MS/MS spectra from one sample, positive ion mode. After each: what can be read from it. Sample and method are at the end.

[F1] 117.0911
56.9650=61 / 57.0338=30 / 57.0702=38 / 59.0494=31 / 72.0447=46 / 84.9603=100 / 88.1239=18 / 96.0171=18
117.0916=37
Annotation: Likely formula C6H12O2 ([M+H]+, ion C6H13O2+). Some main peaks are unassigned, so the spectrum may be mixed. The spectrum may be mixed. Elutes at 9.1 min. Collision energy 35.

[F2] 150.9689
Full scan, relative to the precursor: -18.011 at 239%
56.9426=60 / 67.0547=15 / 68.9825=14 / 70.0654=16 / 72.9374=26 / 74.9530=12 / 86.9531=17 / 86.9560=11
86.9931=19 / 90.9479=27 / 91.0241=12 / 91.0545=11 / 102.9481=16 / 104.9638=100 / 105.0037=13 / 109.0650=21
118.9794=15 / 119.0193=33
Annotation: Reads as inorganic or metal-containing ion. Elutes at 9.1 min. Collision energy 35.

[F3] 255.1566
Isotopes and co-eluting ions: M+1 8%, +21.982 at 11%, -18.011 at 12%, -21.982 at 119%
55.0545=6 C4H7+ / 57.0701=7 C4H9+ / 67.0545=3 C5H7+ / 69.0701=9 C5H9+ / 71.0859=4 C5H11+ / 81.0702=6 C6H9+ / 83.0858=7 C6H11+ / 91.1151=3
95.0857=3 C7H11+ / 107.0857=4 C8H11+ / 111.0810=4 C7H11O+ / 117.9527=3 / 135.1173=4 C10H15+ / 149.1324=3 C11H17+ / 185.0779=3 / 225.0437=5
242.1855=3 / 255.1578=100 precursor
Annotation: Likely formula C12H24O4 ([M+Na]+, ion C12H24NaO4+). A better scan would help confirm this. Elutes at 9.1 min. Collision energy 35.

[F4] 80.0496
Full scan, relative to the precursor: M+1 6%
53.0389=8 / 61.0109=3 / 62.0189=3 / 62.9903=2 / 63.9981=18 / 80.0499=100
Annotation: Tentative composition C5H6N+. Elutes at 9.1 min. Collision energy 35.

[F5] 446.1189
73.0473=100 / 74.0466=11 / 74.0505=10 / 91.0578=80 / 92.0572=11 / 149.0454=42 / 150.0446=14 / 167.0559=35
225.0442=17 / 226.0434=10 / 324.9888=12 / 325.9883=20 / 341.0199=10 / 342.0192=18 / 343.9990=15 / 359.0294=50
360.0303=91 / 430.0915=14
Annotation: Reads as siloxane background ion. Elutes at 9.1 min. Collision energy 35.

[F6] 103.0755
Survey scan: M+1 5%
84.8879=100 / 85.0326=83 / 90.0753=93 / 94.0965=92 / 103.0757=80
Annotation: Likely formula C5H10O2 ([M+H]+, ion C5H11O2+). Some main peaks are unassigned, so the spectrum may be mixed. Elutes at 9.1 min. Collision energy 35.

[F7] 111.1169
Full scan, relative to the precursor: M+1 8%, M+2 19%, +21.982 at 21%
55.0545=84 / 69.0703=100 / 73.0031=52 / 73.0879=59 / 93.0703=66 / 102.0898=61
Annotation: Composition C8H15+; not identified further. A better scan would help confirm this. Elutes at 9.1 min. Collision energy 35.

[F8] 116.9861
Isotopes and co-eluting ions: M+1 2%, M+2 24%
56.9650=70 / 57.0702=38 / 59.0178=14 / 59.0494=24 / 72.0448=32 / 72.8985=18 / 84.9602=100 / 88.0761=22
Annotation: Reads as inorganic or metal-containing ion. A better scan would help confirm this. Elutes at 9.2 min. Collision energy 35.

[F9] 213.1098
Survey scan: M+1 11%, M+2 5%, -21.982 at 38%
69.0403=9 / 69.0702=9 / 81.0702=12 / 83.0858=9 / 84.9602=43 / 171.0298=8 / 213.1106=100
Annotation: Composition C9H18NaO4+; not identified further. Another ion of the same compound would help confirm this. Elutes at 9.2 min. Collision energy 35.

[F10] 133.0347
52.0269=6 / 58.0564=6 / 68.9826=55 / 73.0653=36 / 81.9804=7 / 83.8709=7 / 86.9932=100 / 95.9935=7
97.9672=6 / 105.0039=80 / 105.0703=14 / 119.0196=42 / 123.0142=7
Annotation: Likely magnesium adduct ion: MgC3H9O4+. The spectrum may be mixed. Elutes at 9.2 min. Collision energy 35.

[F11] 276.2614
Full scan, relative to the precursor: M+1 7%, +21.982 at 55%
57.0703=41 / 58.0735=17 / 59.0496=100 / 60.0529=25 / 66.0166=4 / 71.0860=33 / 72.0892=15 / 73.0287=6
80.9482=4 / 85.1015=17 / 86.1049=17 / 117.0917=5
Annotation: Likely formula C16H34O3 ([M+H]+, ion C16H35O3+). The selected precursor is its M+1 isotope peak. Elutes at 9.2 min. Collision energy 35.

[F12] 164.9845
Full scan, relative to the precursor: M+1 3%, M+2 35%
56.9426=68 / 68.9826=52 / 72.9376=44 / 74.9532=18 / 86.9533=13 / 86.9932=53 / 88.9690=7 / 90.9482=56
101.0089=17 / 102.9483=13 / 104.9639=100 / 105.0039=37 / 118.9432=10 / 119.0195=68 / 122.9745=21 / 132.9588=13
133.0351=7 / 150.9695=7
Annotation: Reads as inorganic or metal-containing ion. Elutes at 9.2 min. Collision energy 35.

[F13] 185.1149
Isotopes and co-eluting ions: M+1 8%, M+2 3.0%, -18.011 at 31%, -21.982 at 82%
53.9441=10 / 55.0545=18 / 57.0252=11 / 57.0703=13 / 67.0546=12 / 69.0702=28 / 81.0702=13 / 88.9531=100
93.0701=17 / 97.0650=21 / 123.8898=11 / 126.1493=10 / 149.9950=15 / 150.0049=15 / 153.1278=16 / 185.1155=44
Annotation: Tentative composition C8H18NaO3+. Some main peaks are unassigned, so the spectrum may be mixed. Elutes at 9.2 min. Collision energy 35.

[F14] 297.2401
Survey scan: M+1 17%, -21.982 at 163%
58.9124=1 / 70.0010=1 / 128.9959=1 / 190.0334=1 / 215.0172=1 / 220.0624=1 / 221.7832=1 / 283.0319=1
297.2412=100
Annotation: Composition C16H34NaO3+; not identified further. Another ion of the same compound would help confirm this. Elutes at 9.2 min. Collision energy 35.

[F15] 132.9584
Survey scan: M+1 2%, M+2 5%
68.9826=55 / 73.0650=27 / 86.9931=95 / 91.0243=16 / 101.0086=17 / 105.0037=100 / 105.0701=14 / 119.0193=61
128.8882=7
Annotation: Formula: undetermined. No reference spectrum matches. Elutes at 9.2 min. Collision energy 35.

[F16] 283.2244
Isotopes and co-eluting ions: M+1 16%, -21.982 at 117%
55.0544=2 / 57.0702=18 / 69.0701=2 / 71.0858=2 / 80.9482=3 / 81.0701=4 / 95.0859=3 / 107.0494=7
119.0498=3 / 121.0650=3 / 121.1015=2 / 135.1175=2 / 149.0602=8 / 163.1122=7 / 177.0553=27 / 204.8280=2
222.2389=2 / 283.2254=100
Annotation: Composition C15H32NaO3+; not identified further. Another ion of the same compound would help confirm this. Elutes at 9.2 min. Collision energy 35.

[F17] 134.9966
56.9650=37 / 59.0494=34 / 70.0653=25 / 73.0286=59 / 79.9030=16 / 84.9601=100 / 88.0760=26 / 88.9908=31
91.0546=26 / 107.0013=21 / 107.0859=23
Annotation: Reads as metal adduct ion. A better scan would help confirm this. The spectrum may be mixed. Elutes at 9.2 min. Collision energy 35.

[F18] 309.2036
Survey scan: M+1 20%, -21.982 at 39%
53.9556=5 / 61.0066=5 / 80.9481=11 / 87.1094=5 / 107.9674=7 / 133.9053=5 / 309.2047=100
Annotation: Tentative composition C16H30NaO4+. A better scan would help confirm this. Elutes at 9.2 min. Collision energy 35.

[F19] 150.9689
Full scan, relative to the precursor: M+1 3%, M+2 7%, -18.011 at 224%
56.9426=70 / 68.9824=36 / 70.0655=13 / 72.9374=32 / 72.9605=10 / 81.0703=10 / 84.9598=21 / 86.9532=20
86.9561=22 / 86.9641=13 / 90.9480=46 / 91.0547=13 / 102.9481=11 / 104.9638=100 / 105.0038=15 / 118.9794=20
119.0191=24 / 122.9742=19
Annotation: Reads as inorganic or metal-containing ion. Elutes at 9.2 min. Collision energy 35.

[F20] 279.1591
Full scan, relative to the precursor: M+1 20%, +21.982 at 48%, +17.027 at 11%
57.0702=12 C4H9+ / 59.0494=3 / 103.0757=2 / 121.0287=4 C7H5O2+ / 149.0239=100 C8H5O3+ / 201.0470=2 / 219.0582=4
Annotation: [M+H]+ of C16H22O4; probably Dibutyl phthalate, CCCCOC(=O)c1ccccc1C(=O)OCCCC or a near isomer. Class: Benzene and substituted derivatives. Elutes at 9.2 min. Collision energy 35.
Ranked candidates for C16H22O4 [M+H]+: Dibutyl phthalate, CCCCOC(=O)c1ccccc1C(=O)OCCCC: 0.82 | Diisobutyl phthalate, CC(C)COC(=O)c1ccccc1C(=O)OCC(C)C: 0.06 | not listed: 0.12

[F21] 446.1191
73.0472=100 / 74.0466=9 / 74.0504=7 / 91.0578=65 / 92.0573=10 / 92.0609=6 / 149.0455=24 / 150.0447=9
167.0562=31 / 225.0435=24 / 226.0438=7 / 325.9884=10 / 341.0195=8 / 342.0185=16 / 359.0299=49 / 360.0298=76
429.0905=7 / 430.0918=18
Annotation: Reads as siloxane background ion. Elutes at 9.2 min. Collision energy 35.

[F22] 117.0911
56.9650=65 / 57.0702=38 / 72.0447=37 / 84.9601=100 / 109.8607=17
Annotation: Likely formula C6H12O2 ([M+H]+, ion C6H13O2+). Some main peaks are unassigned, so the spectrum may be mixed. The spectrum may be mixed. Elutes at 9.2 min. Collision energy 35.

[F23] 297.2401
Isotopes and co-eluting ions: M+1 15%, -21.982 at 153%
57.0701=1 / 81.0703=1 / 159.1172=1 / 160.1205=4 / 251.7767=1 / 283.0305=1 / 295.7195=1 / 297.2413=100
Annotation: Composition C16H34NaO3+; not identified further. Another ion of the same compound would help confirm this. Elutes at 9.2 min. Collision energy 35.

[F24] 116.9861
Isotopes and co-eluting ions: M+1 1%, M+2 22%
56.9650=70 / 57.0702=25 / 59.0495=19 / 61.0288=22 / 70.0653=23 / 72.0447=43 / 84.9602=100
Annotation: Reads as inorganic or metal-containing ion. A better scan would help confirm this. Elutes at 9.2 min. Collision energy 35.

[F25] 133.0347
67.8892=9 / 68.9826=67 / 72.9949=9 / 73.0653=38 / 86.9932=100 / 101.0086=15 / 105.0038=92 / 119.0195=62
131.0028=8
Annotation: Likely magnesium adduct ion: MgC3H9O4+. The spectrum may be mixed. Elutes at 9.3 min. Collision energy 35.

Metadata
Organism: Vibrio cholerae
Mass spectrometer: Thermo Fusion Orbitrap
Study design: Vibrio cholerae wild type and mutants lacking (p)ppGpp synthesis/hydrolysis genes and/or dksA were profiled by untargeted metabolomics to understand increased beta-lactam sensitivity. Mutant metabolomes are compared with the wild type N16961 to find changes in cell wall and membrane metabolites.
Material: bacterial cells
Method: rp pos
Strain: N16961 background
Sample: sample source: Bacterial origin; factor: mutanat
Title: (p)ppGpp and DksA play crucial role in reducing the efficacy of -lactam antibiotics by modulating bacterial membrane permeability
